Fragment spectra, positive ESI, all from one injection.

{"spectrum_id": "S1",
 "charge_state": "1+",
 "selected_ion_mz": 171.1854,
 "peakList": {"72.0450": 49,"72.0814": [65, "C4H10N+ loss of C6H13N"],"88.9530": 48,"89.0714": 89,"100.1124": [1000, "C6H14N+ loss of C4H9N"],"101.1158": 83,"113.1075": [107, "C6H13N2+ loss of C4H10"],"128.1433": [88, "C8H18N+ loss of C2H5N"],"142.1463": 525,"143.1496": 58,"171.1854": [116, "C10H23N2+ precursor"]}}
Call: C10H23N2+; most likely C10H22N2 as [M+H]+. No structure assigned. (p = 0.89). Retention time: 3.9 min.
Candidates for C10H22N2 [M+H]+, with the chance of each: N,N,N',N'-tetraethylethene-1,2-diamine, CCN(C=CN(CC)CC)CC, p=0.17; not listed, p=0.83

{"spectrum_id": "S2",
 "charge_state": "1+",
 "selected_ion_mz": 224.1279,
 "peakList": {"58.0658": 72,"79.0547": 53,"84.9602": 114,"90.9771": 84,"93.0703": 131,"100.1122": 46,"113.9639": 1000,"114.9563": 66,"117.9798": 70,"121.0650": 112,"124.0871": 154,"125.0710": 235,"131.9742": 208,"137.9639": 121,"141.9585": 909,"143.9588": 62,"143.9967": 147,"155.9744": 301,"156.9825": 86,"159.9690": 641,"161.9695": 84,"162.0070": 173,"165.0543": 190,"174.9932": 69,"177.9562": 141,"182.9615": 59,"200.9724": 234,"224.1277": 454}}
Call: Best ion formula, uncertain: C12H18NO3+. A better scan would help confirm this. Much of the strong signal is not assigned to this ion. Retention time: 4.1 min.

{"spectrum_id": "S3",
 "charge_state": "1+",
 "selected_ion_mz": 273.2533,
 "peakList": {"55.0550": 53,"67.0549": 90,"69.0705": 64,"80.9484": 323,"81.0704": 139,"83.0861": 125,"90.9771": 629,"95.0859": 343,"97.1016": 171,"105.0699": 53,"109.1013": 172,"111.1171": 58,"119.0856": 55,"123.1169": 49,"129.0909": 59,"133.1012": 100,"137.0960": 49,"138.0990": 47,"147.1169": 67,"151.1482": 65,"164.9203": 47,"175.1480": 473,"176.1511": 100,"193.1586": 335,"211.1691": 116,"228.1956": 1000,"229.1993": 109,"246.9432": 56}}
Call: Precursor loses C2H7N to 228.1956. Fragments with one fitting formula: 151.1482 C11H19+, 129.0909 C7H13O2+, 111.1171 C8H15+, 97.1016 C7H13+. Retention time: 4.0 min.

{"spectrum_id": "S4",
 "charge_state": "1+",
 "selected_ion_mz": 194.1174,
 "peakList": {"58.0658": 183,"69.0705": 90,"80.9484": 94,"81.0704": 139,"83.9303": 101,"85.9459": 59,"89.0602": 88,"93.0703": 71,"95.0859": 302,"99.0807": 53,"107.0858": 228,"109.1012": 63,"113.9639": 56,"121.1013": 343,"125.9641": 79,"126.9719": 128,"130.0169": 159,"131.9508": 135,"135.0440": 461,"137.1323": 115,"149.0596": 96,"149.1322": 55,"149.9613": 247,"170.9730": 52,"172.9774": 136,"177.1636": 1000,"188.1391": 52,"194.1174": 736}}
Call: Best ion formula, uncertain: C11H16NO2+. A better scan would help confirm this. Retention time: 4.0 min.

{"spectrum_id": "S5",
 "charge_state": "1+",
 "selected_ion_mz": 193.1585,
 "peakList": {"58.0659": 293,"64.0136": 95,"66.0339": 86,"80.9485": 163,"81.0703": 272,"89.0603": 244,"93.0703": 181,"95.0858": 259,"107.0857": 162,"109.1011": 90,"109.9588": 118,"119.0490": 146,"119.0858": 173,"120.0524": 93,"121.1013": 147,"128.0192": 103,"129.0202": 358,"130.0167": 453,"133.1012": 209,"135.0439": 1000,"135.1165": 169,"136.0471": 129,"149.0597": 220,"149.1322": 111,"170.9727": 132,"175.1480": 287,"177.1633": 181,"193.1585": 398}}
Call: The ion is C13H21O+. Much of the strong signal is not assigned to this ion. Retention time: 4.1 min.

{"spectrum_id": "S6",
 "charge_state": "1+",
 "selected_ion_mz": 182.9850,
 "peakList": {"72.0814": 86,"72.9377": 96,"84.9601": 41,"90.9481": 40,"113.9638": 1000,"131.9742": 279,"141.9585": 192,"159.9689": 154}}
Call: Likely inorganic or metal-containing ion. (p = 0.80). Retention time: 4.0 min.

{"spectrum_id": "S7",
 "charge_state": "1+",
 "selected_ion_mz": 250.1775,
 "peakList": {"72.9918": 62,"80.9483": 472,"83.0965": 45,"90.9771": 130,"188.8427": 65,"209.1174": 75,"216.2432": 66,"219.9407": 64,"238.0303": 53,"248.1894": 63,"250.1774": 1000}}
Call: The ion is C13H25NNaO2+. Another ion of the same compound would help confirm this. Retention time: 3.9 min.

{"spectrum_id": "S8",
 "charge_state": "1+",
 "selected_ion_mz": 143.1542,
 "peakList": {"62.9297": 82,"72.0814": [359, "C4H10N+ loss of C4H9N"],"84.9602": 490,"85.0765": [63, "C4H9N2+ loss of C4H10"],"86.0968": [47, "C5H12N+ loss of C3H7N"],"98.0604": 45,"98.0968": [72, "C6H12N+ loss of C2H7N"],"100.1124": [1000, "C6H14N+ loss of C2H5N"],"101.1157": 61,"102.9705": 99,"103.9558": 141,"114.1153": 569,"120.0237": 112,"121.9662": 620,"143.1541": [143, "C8H19N2+ precursor"]}}
Call: C8H19N2+; most likely C8H18N2 as [M+H]+. No structure assigned. (p = 0.73). Retention time: 4.1 min.

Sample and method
Source: Homo sapiens
Acquired on: Q Exactive
Sample metadata: material: blood plasma
Project: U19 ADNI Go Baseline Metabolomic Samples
